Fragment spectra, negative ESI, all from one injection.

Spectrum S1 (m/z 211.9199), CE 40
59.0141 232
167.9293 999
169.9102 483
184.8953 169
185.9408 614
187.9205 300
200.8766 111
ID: Reads as inorganic or metal-containing ion. Confidence 0.80. Retention time: 507 s.

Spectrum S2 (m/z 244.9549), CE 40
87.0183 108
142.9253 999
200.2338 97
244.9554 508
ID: Reads as inorganic or metal-containing ion. A better scan would help confirm this. Confidence 0.78. Retention time: 507 s.

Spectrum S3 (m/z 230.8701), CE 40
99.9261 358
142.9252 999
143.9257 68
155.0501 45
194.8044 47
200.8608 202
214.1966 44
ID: Reads as inorganic or metal-containing ion. Confidence 0.80. Retention time: 504 s.

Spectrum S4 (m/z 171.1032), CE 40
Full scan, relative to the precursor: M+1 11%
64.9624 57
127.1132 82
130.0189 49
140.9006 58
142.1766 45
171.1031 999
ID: Best ion formula, uncertain: C9H15O3-. Retention time: 508 s.

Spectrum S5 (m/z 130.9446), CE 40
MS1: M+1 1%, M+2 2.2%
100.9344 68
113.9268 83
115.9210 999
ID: Reads as inorganic or metal-containing ion. Confidence 0.80. Retention time: 505 s.

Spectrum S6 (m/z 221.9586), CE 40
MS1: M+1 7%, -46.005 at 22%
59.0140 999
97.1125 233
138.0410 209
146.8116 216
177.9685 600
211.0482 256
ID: Neutral losses: CO2 to 177.9685. Retention time: 505 s.

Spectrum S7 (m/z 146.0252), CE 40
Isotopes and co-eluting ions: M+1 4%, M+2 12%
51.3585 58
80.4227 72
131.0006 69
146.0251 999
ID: Best ion formula, uncertain: C8H4NO2-. A better scan would help confirm this. Retention time: 506 s.

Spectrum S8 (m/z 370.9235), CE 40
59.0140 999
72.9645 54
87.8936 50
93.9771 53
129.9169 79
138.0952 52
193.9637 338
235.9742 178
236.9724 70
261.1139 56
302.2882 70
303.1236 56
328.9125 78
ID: Reads as inorganic or metal-containing ion. Confidence 0.80. Retention time: 507 s.

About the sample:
Organism: Mus musculus
Instrument: Thermo Q Exactive HF hybrid Orbitrap
Sample metadata: genotype: wild type; material: anterior cingulate cortex; strain: C57 (wild-type control for Shank3b); treatment: WT; chromatography: Reversed phase; Thermo Hypersil GOLD aQ (100 x 2.1mm,1.9um); sample source: Anterior Cingulate Cortex
Dataset: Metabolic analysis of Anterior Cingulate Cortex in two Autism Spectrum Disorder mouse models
